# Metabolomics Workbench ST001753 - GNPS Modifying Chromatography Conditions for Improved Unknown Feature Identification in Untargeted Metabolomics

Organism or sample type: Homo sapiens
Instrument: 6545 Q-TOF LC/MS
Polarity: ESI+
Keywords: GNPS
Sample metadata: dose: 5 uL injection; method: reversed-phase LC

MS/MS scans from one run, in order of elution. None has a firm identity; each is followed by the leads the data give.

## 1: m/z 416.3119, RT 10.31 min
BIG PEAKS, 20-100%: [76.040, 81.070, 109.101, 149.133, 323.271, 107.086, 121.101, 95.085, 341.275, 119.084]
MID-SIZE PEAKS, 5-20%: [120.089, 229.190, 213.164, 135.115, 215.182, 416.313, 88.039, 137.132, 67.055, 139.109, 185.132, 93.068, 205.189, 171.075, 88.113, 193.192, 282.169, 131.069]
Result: Low-mass fragments fit 149.133 C11H17+, 109.101 C8H13+, 107.086 C8H11+, 81.070 C6H9+, 76.040 C2H6NO2+. Formula candidates: C21H42N3O5+ (score 0.18, explains 84%). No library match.

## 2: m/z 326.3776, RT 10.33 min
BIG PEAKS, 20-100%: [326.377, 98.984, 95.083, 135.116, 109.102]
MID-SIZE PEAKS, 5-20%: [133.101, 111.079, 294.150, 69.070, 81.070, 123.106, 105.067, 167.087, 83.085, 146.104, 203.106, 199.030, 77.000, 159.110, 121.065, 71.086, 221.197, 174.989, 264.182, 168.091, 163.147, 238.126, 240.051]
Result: Ion formula probably C22H48N+. This spectrum alone may not be enough to confirm it. Much of the strong signal is not assigned to this ion.

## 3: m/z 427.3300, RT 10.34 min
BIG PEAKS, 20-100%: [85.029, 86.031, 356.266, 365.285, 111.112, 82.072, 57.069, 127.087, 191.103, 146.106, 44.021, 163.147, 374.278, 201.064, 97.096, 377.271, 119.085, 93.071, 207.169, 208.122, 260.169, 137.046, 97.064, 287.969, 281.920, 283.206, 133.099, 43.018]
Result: Low-mass fragments fit 119.085 C9H11+, 93.071 C7H9+, 85.029 C4H5O2+, 57.069 C4H9+, 43.018 C2H3O+. No confident formula. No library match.

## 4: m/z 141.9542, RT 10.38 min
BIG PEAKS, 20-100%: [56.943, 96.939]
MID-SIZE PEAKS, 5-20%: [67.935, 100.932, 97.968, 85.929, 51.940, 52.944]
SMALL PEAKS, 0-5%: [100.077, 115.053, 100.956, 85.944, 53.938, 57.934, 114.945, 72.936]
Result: Reads as inorganic or metal-containing ion. Confidence 0.80.

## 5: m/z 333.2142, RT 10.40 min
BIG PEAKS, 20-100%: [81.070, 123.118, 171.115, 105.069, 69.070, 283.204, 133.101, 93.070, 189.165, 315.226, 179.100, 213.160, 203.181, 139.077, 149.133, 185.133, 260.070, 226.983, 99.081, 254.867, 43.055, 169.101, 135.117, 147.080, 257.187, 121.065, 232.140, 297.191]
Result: Neutral losses: 2 H2O to 297.191. Low-mass fragments fit 133.101 C10H13+, 123.118 C9H15+, 93.070 C7H9+, 81.070 C6H9+, 69.070 C5H9+. No confident formula. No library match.

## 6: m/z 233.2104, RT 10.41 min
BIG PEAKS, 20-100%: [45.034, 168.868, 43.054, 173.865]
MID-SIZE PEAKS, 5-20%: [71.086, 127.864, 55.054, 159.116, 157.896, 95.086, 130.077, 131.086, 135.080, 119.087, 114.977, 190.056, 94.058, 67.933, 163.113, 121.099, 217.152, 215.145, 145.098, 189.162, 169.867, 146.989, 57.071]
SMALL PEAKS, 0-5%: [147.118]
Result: Ion formula probably C13H29O3+. Confidence 0.57.
Possible structures for C13H28O3 [M+H]+ (probability): 2-(2-nonoxyethoxy)ethanol, CCCCCCCCCOCCOCCO, p=0.20; something else, p=0.80

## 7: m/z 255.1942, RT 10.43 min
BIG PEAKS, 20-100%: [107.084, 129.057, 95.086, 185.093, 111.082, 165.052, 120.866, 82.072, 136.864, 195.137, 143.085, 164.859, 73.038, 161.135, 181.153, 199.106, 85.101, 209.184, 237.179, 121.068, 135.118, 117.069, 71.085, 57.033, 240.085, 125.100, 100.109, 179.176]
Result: Ion formula probably C15H27O3+. Much of the strong signal is not assigned to this ion.

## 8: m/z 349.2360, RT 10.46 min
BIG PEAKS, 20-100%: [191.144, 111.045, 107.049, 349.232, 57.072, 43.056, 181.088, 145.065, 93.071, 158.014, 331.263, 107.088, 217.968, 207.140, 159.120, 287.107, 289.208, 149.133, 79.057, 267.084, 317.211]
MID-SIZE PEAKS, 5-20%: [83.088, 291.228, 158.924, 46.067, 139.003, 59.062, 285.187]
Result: Low-mass fragments fit 149.133 C11H17+, 59.062 C2H7N2+. No confident formula. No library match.
